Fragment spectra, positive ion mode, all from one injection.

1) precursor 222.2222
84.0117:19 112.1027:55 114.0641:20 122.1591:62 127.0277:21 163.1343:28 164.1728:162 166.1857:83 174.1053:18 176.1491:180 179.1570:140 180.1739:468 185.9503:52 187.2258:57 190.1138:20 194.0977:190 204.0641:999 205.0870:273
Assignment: Tentative composition C15H28N+. Some main peaks are unassigned, so the spectrum may be mixed. Retention 1.8 min.

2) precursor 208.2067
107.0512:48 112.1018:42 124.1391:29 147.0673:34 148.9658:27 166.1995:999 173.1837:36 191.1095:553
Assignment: Tentative composition C14H26N+. Some main peaks are unassigned, so the spectrum may be mixed. Retention 1.8 min.

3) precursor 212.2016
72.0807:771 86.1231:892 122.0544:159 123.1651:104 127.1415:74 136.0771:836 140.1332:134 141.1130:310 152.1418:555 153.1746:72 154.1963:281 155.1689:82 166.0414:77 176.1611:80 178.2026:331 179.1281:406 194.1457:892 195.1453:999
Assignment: Tentative composition C13H26NO+. Some main peaks are unassigned, so the spectrum may be mixed. Retention 1.9 min.

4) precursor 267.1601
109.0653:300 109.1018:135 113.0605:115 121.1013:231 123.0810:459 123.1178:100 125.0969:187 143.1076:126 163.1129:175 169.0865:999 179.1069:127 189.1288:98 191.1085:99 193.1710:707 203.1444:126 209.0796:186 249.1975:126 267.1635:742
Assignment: Ion C15H23O4+, likely [M+H]+ of C15H22O4; structure open. Retention 2.1 min.
Peak assignments: 109.0653: C7H9O+; 109.1018: C8H13+; 113.0605: C6H9O2+; 121.1013: C9H13+; 123.0810: C8H11O+; 123.1178: C9H15+; 125.0969: C8H13O+; 143.1076: C8H15O2+; 163.1129: C11H15O+; 169.0865: C9H13O3+ (loss of C6H10O); 179.1069: C11H15O2+ (loss of C4H8O2); 189.1288: C13H17O+ (loss of C2H6O3); 191.1085: C12H15O2+ (loss of C3H8O2); 203.1444: C14H19O+ (loss of CH2O2 + H2O)

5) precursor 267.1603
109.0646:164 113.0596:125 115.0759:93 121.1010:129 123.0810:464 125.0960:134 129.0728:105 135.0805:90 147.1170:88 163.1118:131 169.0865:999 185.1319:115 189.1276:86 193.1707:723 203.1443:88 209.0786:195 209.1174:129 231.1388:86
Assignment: Ion C15H23O4+, likely [M+H]+ of C15H22O4; structure open. Retention 1.5 min.
Peak assignments: 109.0646: C7H9O+; 113.0596: C6H9O2+; 115.0759: C6H11O2+; 121.1010: C9H13+; 123.0810: C8H11O+; 125.0960: C8H13O+; 135.0805: C9H11O+; 147.1170: C11H15+; 163.1118: C11H15O+; 169.0865: C9H13O3+ (loss of C6H10O); 189.1276: C13H17O+ (loss of C2H6O3); 203.1443: C14H19O+ (loss of CH2O2 + H2O); 209.1174: C12H17O3+ (loss of C3H6O); 231.1388: C15H19O2+ (loss of 2 H2O)

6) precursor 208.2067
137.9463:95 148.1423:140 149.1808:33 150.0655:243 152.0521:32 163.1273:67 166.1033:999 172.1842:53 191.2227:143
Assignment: Tentative composition C14H26N+. Some main peaks are unassigned, so the spectrum may be mixed. Retention 1.6 min.

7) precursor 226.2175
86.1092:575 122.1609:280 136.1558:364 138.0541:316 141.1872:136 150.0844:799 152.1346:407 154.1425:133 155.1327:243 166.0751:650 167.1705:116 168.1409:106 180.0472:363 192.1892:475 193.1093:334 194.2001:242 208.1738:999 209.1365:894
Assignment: Tentative composition C14H28NO+. Some main peaks are unassigned, so the spectrum may be mixed. Retention 1.5 min.

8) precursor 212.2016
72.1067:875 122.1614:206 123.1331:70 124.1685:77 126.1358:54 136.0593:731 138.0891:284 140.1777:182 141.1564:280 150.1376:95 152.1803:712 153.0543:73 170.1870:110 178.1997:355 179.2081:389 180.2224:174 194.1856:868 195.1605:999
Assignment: Tentative composition C13H26NO+. Some main peaks are unassigned, so the spectrum may be mixed. Retention 1.8 min.

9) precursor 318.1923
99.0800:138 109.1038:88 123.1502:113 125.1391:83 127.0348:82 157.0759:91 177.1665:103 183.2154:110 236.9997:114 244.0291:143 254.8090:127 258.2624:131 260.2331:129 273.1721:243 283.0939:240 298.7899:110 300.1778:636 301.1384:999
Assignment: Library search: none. Formula: undetermined. Neutral losses: CH3NO to 273.1721. By mass alone: 157.0759 C10H9N2+. Retention 2.0 min.

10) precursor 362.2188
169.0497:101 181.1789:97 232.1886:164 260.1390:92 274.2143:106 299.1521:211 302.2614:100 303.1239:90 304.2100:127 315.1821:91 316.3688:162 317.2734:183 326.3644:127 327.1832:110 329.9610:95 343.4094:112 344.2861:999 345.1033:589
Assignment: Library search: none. Formula: undetermined. Neutral losses: H2O + NH3 to 327.1832. Retention 2.0 min.

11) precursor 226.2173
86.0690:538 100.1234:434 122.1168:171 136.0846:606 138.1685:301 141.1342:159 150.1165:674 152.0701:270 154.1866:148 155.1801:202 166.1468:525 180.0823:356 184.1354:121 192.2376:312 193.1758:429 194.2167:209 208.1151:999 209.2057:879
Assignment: Tentative composition C14H28NO+. Some main peaks are unassigned, so the spectrum may be mixed. Retention 1.7 min.

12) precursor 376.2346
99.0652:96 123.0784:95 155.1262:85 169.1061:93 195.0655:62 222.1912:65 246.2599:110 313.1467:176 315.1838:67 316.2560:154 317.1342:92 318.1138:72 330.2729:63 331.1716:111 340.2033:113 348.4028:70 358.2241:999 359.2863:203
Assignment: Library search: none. Ranked ion formulas (unconfirmed): C18H34NO7+, score 0.20. Neutral losses: H2O to 358.2241. Retention 1.5 min.

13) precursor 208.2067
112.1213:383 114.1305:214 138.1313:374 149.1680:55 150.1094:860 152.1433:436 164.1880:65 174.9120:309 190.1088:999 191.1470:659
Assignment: Tentative composition C14H26N+. Some main peaks are unassigned, so the spectrum may be mixed. Retention 2.1 min.

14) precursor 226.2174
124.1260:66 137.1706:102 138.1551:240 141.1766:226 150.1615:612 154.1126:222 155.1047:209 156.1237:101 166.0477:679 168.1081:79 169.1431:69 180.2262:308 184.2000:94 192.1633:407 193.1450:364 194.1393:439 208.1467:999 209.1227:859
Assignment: Tentative composition C14H28NO+. This scan alone may not settle the call. Some main peaks are unassigned, so the spectrum may be mixed. Retention 2.0 min.

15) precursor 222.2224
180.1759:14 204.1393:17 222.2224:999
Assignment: Tentative composition C15H28N+. Retention 1.5 min.

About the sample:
Source: Homo sapiens
Mass spectrometer: LTQ Orbitrap Velos
Sample metadata: strain: HEK293T-ACE2; material: cells; time: 24 h; treatment: mock infection
Project: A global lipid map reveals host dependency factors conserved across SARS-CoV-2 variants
